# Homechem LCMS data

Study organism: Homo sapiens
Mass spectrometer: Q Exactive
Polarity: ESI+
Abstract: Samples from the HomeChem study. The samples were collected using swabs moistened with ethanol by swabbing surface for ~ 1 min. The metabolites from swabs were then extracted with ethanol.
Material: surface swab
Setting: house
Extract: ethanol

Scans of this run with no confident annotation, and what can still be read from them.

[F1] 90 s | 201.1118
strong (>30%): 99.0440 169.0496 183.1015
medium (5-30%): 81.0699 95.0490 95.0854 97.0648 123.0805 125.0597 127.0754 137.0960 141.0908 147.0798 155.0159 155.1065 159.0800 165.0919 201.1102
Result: Ion C10H17O4+, likely [M+H]+ of C10H16O4; structure open.
Candidates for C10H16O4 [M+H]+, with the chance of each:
31% 6,9-dioxo-decanoic acid, CC(=O)CCC(=O)CCCCC(=O)O
69% none of these
Fragment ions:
201.1102 = C10H17O4+ (precursor)
183.1015 = C10H15O3+ (H2O lost)
165.0919 = C10H13O2+ (2 H2O lost)
155.1065 = C9H15O2+ (CH2O2 lost)
147.0798 = C10H11O+ (3 H2O lost)
141.0908 = C8H13O2+ (C2H4O2 lost)
137.0960 = C9H13O+ (CH2O2 + H2O lost)
127.0754 = C7H11O2+ (C3H6O2 lost)
125.0597 = C7H9O2+ (C3H8O2 lost)
123.0805 = C8H11O+ (C2H6O3 lost)
99.0440 = C5H7O2+
97.0648 = C6H9O+
95.0854 = C7H11+
95.0490 = C6H7O+
81.0699 = C6H9+

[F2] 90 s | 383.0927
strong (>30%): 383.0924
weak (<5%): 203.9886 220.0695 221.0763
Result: Ion formula probably C15H20NaO10+. A better scan would help confirm this.

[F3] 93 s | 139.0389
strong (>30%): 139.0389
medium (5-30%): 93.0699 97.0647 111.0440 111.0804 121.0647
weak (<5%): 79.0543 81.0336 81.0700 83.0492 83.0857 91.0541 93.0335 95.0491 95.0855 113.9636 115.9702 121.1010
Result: The ion is C7H7O3+.

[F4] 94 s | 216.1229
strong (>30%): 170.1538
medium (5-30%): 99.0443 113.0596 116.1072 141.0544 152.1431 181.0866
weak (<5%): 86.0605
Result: Ion formula probably C10H18NO4+. A better scan would help confirm this. Much of the strong signal is not assigned to this ion.

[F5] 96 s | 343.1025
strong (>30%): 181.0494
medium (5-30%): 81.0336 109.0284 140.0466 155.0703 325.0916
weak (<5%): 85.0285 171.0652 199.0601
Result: [M+H-H2O]+ of C15H20O10; a weak lead is COc1cc(C(=O)OCC2OC(O)C(O)C(O)C2O)cc(OC)c1O or something close to it.
Candidates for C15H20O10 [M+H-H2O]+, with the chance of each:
59% COc1cc(C(=O)OCC2OC(O)C(O)C(O)C2O)cc(OC)c1O
5% Benzoic acid + 1O, 2MeO, O-Hex, COc1cc(C(=O)OC2OC(CO)C(O)C(O)C2O)cc(OC)c1O
36% none of these
Fragment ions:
325.0916 = C15H17O8+ (H2O lost)
181.0494 = C9H9O4+
155.0703 = C8H11O3+
109.0284 = C6H5O2+
85.0285 = C4H5O2+
81.0336 = C5H5O+

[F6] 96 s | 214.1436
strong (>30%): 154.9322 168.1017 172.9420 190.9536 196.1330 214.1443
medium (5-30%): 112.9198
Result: Ion formula probably C11H20NO3+.

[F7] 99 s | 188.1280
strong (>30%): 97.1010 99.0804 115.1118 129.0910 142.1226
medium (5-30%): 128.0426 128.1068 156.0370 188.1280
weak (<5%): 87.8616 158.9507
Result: Tentatively 2-amino-4-oxononanoic acid, CCCCCC(=O)CC(N)C(=O)O (C9H17NO3, [M+H]+). Class: Carboxylic acids and derivatives.
Candidates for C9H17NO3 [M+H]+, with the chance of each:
52% 2-amino-4-oxononanoic acid, CCCCCC(=O)CC(N)C(=O)O
48% none of these
Fragment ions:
188.1280 = C9H18NO3+ (precursor)
142.1226 = C8H16NO+ (CH2O2 lost)
129.0910 = C7H13O2+ (C2H5NO lost)
128.1068 = C7H14NO+ (C2H4O2 lost)
115.1118 = C7H15O+ (C2H3NO2 lost)
99.0804 = C6H11O+ (C3H7NO2 lost)
97.1010 = C7H13+ (C2H5NO3 lost)

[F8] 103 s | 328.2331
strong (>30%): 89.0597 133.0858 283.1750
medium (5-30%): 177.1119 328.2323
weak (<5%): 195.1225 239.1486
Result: Tentatively CCOCCOCCOCCOCCOCCOCCO (C14H30O7, [M+NH4]+).
Candidates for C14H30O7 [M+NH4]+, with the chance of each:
63% CCOCCOCCOCCOCCOCCOCCO
37% none of these
Fragment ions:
328.2323 = C14H34NO7+ (precursor)
283.1750 = C12H27O7+ (C2H7N lost)
239.1486 = C10H23O6+ (C4H11NO lost)
195.1225 = C8H19O5+
177.1119 = C8H17O4+
133.0858 = C6H13O3+
89.0597 = C4H9O2+

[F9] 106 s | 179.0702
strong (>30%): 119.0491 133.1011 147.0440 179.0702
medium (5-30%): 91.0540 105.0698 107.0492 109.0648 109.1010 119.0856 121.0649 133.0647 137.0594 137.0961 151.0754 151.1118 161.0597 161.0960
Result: [M+H]+ of C10H10O3; a weak lead is Methyl 4-hydroxycinnamate, COC(=O)C=Cc1ccc(O)cc1 or something close to it.
Candidates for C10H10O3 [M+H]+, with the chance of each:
34% Methyl 4-hydroxycinnamate, COC(=O)C=Cc1ccc(O)cc1
7% Coniferyl aldehyde, COc1cc(C=CC=O)ccc1O
59% none of these
Fragment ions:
179.0702 = C10H11O3+ (precursor)
161.0597 = C10H9O2+ (H2O lost)
151.0754 = C9H11O2+ (CO lost)
147.0440 = C9H7O2+ (CH4O lost)
137.0594 = C8H9O2+ (C2H2O lost)
133.0647 = C9H9O+ (CH2O2 lost)
121.0649 = C8H9O+ (C2H2O2 lost)
119.0491 = C8H7O+ (C2H4O2 lost)
109.0648 = C7H9O+ (C3H2O2 lost)
107.0492 = C7H7O+ (C3H4O2 lost)
105.0698 = C8H9+ (C2H2O3 lost)
91.0540 = C7H7+ (C3H4O3 lost)

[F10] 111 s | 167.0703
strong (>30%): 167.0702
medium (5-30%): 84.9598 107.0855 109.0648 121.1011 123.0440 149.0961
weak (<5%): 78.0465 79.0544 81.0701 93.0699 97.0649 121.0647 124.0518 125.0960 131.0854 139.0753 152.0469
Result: Ion C9H11O3+, likely [M+H]+ of C9H10O3; structure open.
Fragment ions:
167.0702 = C9H11O3+ (precursor)
152.0469 = C8H8O3+•
139.0753 = C8H11O2+ (CO lost)
124.0518 = C7H8O2+•
123.0440 = C7H7O2+ (C2H4O lost)
121.0647 = C8H9O+ (CH2O2 lost)
109.0648 = C7H9O+ (C2H2O2 lost)
97.0649 = C6H9O+ (C3H2O2 lost)
93.0699 = C7H9+ (C2H2O3 lost)
81.0701 = C6H9+ (C3H2O3 lost)
79.0544 = C6H7+ (C3H4O3 lost)
78.0465 = C6H6+•

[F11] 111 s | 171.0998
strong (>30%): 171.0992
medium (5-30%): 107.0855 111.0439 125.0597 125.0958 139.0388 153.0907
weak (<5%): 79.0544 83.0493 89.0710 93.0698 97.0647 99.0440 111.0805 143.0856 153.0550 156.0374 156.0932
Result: Low-mass fragments fit 125.0958 C8H13O+, 125.0597 C7H9O2+, 111.0805 C7H11O+, 111.0439 C6H7O2+, 107.0855 C8H11+, 99.0440 C5H7O2+, 97.0647 C6H9O+, 93.0698 C7H9+, 83.0493 C5H7O+, 79.0544 C6H7+. No confident formula. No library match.

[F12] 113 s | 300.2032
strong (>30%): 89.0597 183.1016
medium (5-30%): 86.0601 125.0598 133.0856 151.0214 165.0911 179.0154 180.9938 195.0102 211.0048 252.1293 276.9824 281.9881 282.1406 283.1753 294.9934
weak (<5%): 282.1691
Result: Low-mass fragments fit 89.0597 C4H9O2+, 86.0601 C4H8NO+. Often a marker: 89.0597 (polyethylene glycol unit); isomers are possible. No confident formula. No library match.

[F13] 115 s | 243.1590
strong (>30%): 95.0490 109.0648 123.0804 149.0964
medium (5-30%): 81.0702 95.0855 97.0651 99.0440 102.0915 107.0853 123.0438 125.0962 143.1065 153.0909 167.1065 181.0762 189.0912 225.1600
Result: Ion C13H23O4+, likely [M+H]+ of C13H22O4; structure open.
Fragment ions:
167.1065 = C10H15O2+ (C3H8O2 lost)
153.0909 = C9H13O2+ (C4H10O2 lost)
149.0964 = C10H13O+ (C3H10O3 lost)
143.1065 = C8H15O2+
125.0962 = C8H13O+
123.0804 = C8H11O+
123.0438 = C7H7O2+
109.0648 = C7H9O+
107.0853 = C8H11+
99.0440 = C5H7O2+
97.0651 = C6H9O+
95.0855 = C7H11+
95.0490 = C6H7O+
81.0702 = C6H9+

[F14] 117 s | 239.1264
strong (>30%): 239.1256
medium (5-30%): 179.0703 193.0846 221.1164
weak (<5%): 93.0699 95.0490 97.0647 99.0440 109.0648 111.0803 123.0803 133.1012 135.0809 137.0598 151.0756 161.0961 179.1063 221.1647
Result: Precursor loses H2O to 221.1164, C2H6O to 193.0846, C2H4O2 to 179.1063. Low-mass fragments fit 151.0756 C9H11O2+, 135.0809 C9H11O+, 133.1012 C10H13+, 123.0803 C8H11O+, 111.0803 C7H11O+, 109.0648 C7H9O+, 99.0440 C5H7O2+, 97.0647 C6H9O+, 95.0490 C6H7O+, 93.0699 C7H9+. No confident formula. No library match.

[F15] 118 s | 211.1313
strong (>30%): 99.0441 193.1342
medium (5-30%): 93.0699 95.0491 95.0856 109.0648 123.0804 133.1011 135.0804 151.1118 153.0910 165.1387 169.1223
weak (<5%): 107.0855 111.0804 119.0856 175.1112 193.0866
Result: Ion formula probably C10H20NaO3+. The call may need more than this one scan.
Fragment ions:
169.1223 = C10H17O2+ (H3NaO lost)
151.1118 = C10H15O+ (H5NaO2 lost)
133.1011 = C10H13+ (H7NaO3 lost)
123.0804 = C8H11O+ (C2H9NaO2 lost)
119.0856 = C9H11+ (CH9NaO3 lost)
111.0804 = C7H11O+
109.0648 = C7H9O+
107.0855 = C8H11+
99.0441 = C5H7O2+
95.0856 = C7H11+
95.0491 = C6H7O+
93.0699 = C7H9+

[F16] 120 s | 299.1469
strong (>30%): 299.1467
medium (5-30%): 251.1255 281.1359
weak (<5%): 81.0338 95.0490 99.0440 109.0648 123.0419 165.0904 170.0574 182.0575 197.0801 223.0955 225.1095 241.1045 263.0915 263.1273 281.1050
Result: Ion C13H24NaO6+, likely [M+Na]+ of C13H24O6; structure open. A better scan would help confirm this.
Fragment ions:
299.1467 = C13H24NaO6+ (precursor)
281.1359 = C13H22NaO5+ (H2O lost)
251.1255 = C12H20NaO4+ (CH4O2 lost)
241.1045 = C10H18NaO5+ (C3H6O lost)
225.1095 = C10H18NaO4+ (C3H6O2 lost)
197.0801 = C10H13O4+
165.0904 = C10H13O2+
123.0419 = C5H8NaO2+
109.0648 = C7H9O+
99.0440 = C5H7O2+
95.0490 = C6H7O+
81.0338 = C5H5O+

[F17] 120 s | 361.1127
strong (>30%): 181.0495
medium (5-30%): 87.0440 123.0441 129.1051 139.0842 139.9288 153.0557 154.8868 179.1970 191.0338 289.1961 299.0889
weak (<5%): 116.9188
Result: Ion C15H21O10+, likely [M+H]+ of C15H20O10; structure open.
Candidates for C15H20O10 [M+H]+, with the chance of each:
30% syringoylglucose, COc1cc(C(=O)C(=O)C(O)C(O)C(O)C(O)CO)cc(OC)c1O
10% COc1cc(C(=O)OCC2OC(O)C(O)C(O)C2O)cc(OC)c1O
4% COc1cc(C(=O)C2(O)OC(CO)C(O)C(O)C2O)cc(OC)c1O
4% Benzoic acid + 1O, 2MeO, O-Hex, COc1cc(C(=O)OC2OC(CO)C(O)C(O)C2O)cc(OC)c1O
4% COc1cc(C(=O)OC2C(O)OC(CO)C(O)C2O)cc(OC)c1O
48% none of these
Fragment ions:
191.0338 = C10H7O4+
181.0495 = C9H9O4+
123.0441 = C7H7O2+
87.0440 = C4H7O2+

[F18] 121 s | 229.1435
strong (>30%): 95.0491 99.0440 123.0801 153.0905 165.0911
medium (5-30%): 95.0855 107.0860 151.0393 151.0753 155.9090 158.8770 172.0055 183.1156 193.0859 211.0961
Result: Ion formula probably C12H21O4+.
Candidates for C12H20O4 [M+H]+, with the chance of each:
16% CC1(C)OCC2OC(CCCO)C=CC2O1
84% none of these
Fragment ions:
165.0911 = C10H13O2+ (C2H8O2 lost)
153.0905 = C9H13O2+ (C3H8O2 lost)
151.0753 = C9H11O2+ (C3H10O2 lost)
123.0801 = C8H11O+
107.0860 = C8H11+
99.0440 = C5H7O2+
95.0855 = C7H11+
95.0491 = C6H7O+

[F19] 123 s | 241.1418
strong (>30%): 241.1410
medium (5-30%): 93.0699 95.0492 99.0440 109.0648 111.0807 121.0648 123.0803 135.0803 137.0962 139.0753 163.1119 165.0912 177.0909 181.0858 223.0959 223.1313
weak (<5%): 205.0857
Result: Precursor loses H2O to 223.1313. Low-mass fragments fit 165.0912 C10H13O2+, 163.1119 C11H15O+, 137.0962 C9H13O+, 135.0803 C9H11O+, 123.0803 C8H11O+, 121.0648 C8H9O+, 111.0807 C7H11O+, 109.0648 C7H9O+, 99.0440 C5H7O2+, 95.0492 C6H7O+, 93.0699 C7H9+. No confident formula. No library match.

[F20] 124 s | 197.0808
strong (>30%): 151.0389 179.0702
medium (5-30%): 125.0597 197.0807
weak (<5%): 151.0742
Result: Tentatively beta-Hydroxypropiovanillone, COc1cc(C(=O)CCO)ccc1O (C10H12O4, [M+H]+).
Candidates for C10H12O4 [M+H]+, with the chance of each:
59% beta-Hydroxypropiovanillone, COc1cc(C(=O)CCO)ccc1O
3% 3-hydroxy-1-(3-hydroxy-4-methoxyphenyl)propan-1-one, COc1ccc(C(=O)CCO)cc1O
38% none of these
Fragment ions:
197.0807 = C10H13O4+ (precursor)
179.0702 = C10H11O3+ (H2O lost)
151.0389 = C8H7O3+ (C2H6O lost)
125.0597 = C7H9O2+ (C3H4O2 lost)

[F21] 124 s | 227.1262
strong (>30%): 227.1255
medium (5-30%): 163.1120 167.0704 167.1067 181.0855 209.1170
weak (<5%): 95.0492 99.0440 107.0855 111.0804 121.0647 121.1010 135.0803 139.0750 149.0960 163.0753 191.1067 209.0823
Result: Ion formula probably C10H20NaO4+. The call may need more than this one scan.
Fragment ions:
227.1255 = C10H20NaO4+ (precursor)
167.1067 = C10H15O2+ (H5NaO2 lost)
149.0960 = C10H13O+ (H7NaO3 lost)
139.0750 = C8H11O2+ (C2H9NaO2 lost)
135.0803 = C9H11O+ (CH9NaO3 lost)
121.1010 = C9H13+
121.0647 = C8H9O+
111.0804 = C7H11O+
107.0855 = C8H11+
99.0440 = C5H7O2+
95.0492 = C6H7O+

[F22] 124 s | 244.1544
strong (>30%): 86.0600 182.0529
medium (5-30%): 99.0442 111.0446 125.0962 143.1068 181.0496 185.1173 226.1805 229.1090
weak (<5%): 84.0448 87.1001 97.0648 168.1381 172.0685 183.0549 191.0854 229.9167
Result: The ion is C12H22NO4+. This ion alone may not settle the call. Much of the strong signal is not assigned to this ion.

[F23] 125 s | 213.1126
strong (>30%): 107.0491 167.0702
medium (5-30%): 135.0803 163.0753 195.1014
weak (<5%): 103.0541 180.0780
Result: Tentatively 4-(3-hydroxypropyl)-2,6-dimethoxyphenol, COc1cc(CCCO)cc(OC)c1O (C11H16O4, [M+H]+).
Candidates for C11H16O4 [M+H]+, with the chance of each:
68% 4-(3-hydroxypropyl)-2,6-dimethoxyphenol, COc1cc(CCCO)cc(OC)c1O
32% none of these
Fragment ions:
195.1014 = C11H15O3+ (H2O lost)
167.0702 = C9H11O3+ (C2H6O lost)
163.0753 = C10H11O2+ (CH6O2 lost)
135.0803 = C9H11O+ (C2H6O3 lost)
107.0491 = C7H7O+

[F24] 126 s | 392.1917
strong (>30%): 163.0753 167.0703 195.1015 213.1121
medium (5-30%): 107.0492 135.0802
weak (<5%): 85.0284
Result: [M+NH4]+ of C17H26O9; a weak lead is Dihydrosyringin, COc1cc(CCCO)cc(OC)c1OC1OC(CO)C(O)C(O)C1O or something close to it. Class: Organooxygen compounds.
Candidates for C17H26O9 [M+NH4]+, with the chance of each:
61% Dihydrosyringin, COc1cc(CCCO)cc(OC)c1OC1OC(CO)C(O)C(O)C1O
39% none of these
Fragment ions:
213.1121 = C11H17O4+
195.1015 = C11H15O3+
167.0703 = C9H11O3+
163.0753 = C10H11O2+
135.0802 = C9H11O+
107.0492 = C7H7O+

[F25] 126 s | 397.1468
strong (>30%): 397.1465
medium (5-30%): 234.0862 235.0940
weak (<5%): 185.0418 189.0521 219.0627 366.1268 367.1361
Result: [M+Na]+ of C17H26O9; a weak lead is Dihydrosyringin, COc1cc(CCCO)cc(OC)c1OC1OC(CO)C(O)C(O)C1O or something close to it. Class: Organooxygen compounds.
Candidates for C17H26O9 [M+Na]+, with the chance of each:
54% Dihydrosyringin, COc1cc(CCCO)cc(OC)c1OC1OC(CO)C(O)C(O)C1O
46% none of these
Fragment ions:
397.1465 = C17H26NaO9+ (precursor)
367.1361 = C16H24NaO8+ (CH2O lost)
235.0940 = C11H16NaO4+
234.0862 = C11H15NaO4+•
219.0627 = C10H12NaO4+
185.0418 = C6H10NaO5+
